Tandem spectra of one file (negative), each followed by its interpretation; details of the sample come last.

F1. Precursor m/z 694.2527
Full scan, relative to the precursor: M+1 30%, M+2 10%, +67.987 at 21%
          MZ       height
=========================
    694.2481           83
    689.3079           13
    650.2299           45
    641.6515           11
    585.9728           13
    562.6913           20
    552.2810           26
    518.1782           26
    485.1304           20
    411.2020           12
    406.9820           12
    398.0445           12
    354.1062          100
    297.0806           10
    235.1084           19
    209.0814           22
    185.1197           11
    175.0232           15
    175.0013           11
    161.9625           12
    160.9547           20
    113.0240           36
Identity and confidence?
Candidate ion formulas, none certain: C33H44NO13S- (80% of fragment height). Retention time: 4.3 min. Collision energy 15.

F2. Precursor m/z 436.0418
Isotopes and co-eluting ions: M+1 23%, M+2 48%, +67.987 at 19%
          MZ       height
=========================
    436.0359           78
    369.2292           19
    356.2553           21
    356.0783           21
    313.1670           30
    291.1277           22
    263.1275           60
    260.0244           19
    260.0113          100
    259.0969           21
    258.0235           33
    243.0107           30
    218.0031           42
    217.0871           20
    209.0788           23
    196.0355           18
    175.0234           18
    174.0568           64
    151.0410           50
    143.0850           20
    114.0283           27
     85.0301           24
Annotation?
Precursor loses HPO3 to 356.0783, C6H8O6 to 260.0113. Retention time: 4.5 min. Collision energy 15.

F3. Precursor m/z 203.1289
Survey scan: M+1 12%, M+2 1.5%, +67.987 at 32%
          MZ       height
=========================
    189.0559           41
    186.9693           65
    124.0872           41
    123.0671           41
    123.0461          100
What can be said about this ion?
Composition C10H19O4-; not identified further. Some main peaks are unassigned, so the spectrum may be mixed. Retention time: 4.8 min. Collision energy 15.

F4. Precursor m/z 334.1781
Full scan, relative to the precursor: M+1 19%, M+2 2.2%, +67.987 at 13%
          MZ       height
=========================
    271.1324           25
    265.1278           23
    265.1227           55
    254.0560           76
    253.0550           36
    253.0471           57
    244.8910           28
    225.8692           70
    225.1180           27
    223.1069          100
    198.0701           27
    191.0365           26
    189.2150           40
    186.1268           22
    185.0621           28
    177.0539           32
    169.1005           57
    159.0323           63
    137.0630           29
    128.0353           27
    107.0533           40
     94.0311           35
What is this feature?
No annotation. Retention time: 3.5 min. Collision energy 15.

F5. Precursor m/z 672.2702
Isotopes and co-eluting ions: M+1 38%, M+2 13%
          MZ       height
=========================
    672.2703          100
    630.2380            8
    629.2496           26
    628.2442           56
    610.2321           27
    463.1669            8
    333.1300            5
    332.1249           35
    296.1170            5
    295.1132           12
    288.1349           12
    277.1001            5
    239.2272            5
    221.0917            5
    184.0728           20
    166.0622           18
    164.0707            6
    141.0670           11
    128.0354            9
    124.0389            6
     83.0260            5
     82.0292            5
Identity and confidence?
Unassigned. Retention time: 4.2 min. Collision energy 15.

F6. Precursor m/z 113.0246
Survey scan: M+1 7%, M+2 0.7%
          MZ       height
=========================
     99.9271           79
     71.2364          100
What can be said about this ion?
Ion formula probably C5H5O3-. May be an in-source fragment. Some main peaks are unassigned, so the spectrum may be mixed. Retention time: 3.8 min. Collision energy 15.

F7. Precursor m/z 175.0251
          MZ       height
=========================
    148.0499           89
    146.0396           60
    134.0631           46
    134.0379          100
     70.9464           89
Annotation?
Ion formula probably C6H7O6-. May be an in-source fragment. Some main peaks are unassigned, so the spectrum may be mixed. The spectrum may be mixed. Retention time: 3.7 min. Collision energy 15.

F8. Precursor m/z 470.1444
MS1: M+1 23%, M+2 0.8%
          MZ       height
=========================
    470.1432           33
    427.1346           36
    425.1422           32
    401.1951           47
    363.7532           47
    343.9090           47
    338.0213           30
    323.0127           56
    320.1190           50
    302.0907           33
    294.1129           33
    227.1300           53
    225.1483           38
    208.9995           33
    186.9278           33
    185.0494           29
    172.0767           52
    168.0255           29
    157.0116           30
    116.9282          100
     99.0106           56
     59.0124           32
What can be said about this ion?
Precursor loses C6H8O6 to 294.1129. Retention time: 5.5 min. Collision energy 15.

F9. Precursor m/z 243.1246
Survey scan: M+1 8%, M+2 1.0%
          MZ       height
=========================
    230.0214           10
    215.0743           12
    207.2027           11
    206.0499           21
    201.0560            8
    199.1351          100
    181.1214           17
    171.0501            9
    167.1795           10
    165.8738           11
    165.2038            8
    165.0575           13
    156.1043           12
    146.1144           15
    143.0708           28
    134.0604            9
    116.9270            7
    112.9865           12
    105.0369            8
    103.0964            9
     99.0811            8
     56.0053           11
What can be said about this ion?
Composition C12H19O5-; not identified further. This scan alone may not settle the call. Some main peaks are unassigned, so the spectrum may be mixed. Retention time: 5.3 min. Collision energy 15.

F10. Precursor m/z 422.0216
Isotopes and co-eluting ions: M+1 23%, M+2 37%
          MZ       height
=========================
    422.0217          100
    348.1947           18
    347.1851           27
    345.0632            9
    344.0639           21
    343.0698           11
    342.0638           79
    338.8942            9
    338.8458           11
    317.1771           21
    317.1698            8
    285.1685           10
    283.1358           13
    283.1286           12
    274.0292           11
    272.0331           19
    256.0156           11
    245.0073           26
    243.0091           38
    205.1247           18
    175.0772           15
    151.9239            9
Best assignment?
Precursor loses SO3 to 342.0638. Retention time: 4.1 min. Collision energy 15.

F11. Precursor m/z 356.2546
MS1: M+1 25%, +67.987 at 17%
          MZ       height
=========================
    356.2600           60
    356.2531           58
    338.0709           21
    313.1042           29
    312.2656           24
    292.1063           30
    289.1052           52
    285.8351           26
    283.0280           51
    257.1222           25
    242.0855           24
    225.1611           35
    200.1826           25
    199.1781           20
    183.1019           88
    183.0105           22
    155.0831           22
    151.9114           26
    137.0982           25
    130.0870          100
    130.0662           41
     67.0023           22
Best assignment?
Ion formula probably C18H34N3O4-. This spectrum alone may not be enough to confirm it. Retention time: 4.4 min. Collision energy 15.

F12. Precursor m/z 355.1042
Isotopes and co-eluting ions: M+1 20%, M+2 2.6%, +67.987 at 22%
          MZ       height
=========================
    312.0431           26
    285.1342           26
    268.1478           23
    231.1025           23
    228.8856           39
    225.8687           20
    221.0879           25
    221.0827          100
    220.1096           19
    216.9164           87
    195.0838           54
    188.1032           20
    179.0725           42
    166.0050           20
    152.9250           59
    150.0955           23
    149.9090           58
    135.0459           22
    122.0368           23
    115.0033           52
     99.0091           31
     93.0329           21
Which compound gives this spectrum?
Ion formula probably C16H19O9-. This scan alone may not settle the call. Some main peaks are unassigned, so the spectrum may be mixed. Retention time: 5.6 min. Collision energy 15.

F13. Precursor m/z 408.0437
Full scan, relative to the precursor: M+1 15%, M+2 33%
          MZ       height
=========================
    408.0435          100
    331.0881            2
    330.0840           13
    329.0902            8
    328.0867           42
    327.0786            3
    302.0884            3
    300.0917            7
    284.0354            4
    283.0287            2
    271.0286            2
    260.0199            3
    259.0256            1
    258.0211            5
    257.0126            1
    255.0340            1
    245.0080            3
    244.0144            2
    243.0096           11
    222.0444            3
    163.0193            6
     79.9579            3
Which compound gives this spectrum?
Precursor loses SO3 to 328.0867. Candidate ion formulas, none certain: C14H18NO9S2- (89% of fragment height). Retention time: 3.4 min. Collision energy 15.

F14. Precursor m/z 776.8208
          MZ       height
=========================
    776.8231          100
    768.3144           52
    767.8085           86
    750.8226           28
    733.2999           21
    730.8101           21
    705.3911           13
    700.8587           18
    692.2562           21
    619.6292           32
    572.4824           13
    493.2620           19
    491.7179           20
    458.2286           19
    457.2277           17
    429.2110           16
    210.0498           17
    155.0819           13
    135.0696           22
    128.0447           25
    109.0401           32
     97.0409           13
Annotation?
Not annotated. The spectrum may be mixed. Retention time: 5.6 min. Collision energy 15.

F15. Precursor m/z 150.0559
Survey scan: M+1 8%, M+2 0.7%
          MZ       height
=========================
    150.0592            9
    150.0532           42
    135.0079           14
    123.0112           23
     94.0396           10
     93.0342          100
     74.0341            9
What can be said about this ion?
Likely formula C8H9NO2 ([M-H]-, ion C8H8NO2-). This scan alone may not settle the call. Estimated probability 0.80. Retention time: 3.0 min. Collision energy 15.
Assigned peaks: 93.0342 C6H5O- (C2H3NO lost)

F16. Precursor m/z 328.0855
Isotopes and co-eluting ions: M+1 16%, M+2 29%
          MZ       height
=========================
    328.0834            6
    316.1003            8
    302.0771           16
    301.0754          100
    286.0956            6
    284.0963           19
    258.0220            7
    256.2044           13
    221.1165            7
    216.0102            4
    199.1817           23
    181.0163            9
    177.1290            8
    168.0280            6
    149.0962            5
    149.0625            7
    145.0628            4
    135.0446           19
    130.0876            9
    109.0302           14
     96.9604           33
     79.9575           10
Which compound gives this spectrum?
Precursor loses HCN to 301.0754, CO2 to 284.0963. Candidate ion formulas, none certain: C14H18NO6S- (62% of fragment height). Retention time: 2.8 min. Collision energy 15.

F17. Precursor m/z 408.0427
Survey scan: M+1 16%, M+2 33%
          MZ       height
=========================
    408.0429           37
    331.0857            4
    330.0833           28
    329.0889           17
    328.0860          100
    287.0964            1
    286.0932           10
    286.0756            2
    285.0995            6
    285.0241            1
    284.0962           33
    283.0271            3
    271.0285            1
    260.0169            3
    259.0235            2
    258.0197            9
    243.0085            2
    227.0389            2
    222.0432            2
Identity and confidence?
Precursor loses SO3 to 328.0860. Candidate ion formulas, none certain: C14H18NO9S2- (91% of fragment height). Top candidate: [M-H]- of C14H19NO9S2. If C14H18NO9S2-: peaks explained: 330.0833 C13H16NO9-, 328.0860 C14H18NO6S-, 286.0932 C12H16NO7-, 284.0962 C13H18NO4S-. Retention time: 2.8 min. Collision energy 15.

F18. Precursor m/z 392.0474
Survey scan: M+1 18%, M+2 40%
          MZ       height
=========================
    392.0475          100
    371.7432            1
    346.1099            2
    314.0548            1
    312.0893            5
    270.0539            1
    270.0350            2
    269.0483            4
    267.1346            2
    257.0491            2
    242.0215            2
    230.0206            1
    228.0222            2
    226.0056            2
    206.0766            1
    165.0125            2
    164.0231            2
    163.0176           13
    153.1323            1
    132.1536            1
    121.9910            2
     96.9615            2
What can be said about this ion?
Precursor loses SO3 to 312.0893. Candidate ion formulas, none certain: C17H15ClN3O4S- (78% of fragment height). Retention time: 5.2 min. Collision energy 15.

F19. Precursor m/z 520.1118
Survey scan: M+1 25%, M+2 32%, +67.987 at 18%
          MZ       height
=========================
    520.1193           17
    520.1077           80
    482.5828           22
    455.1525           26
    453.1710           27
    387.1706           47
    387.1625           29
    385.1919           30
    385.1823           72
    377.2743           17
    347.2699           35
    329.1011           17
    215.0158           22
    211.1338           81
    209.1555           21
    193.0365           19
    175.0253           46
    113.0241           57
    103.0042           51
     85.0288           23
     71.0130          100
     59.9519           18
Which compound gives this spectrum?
No annotation. Retention time: 5.1 min. Collision energy 15.

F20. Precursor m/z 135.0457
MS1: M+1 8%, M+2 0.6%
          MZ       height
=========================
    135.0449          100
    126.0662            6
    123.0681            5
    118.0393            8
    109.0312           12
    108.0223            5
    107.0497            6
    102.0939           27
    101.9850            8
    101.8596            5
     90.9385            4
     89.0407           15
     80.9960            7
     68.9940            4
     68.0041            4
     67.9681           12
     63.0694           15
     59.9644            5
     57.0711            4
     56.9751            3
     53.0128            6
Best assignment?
Ion formula probably C8H7O2-. Retention time: 3.5 min. Collision energy 15.

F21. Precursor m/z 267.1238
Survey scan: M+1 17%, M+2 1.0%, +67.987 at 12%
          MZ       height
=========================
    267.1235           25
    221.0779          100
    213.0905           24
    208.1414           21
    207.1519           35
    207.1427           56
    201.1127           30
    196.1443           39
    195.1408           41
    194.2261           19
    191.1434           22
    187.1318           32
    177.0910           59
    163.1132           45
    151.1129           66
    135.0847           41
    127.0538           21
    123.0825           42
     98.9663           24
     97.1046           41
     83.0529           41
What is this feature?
Ion formula probably C14H19O5-. Some main peaks are unassigned, so the spectrum may be mixed. Retention time: 4.9 min. Collision energy 15.

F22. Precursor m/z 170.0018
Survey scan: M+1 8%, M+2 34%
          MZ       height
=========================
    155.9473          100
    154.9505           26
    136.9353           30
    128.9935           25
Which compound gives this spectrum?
Ion formula probably C7H5ClNO2-. This scan alone may not settle the call. Some main peaks are unassigned, so the spectrum may be mixed. Retention time: 5.5 min. Collision energy 15.

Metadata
Mass spectrometer: Waters SYNAPT G2-S
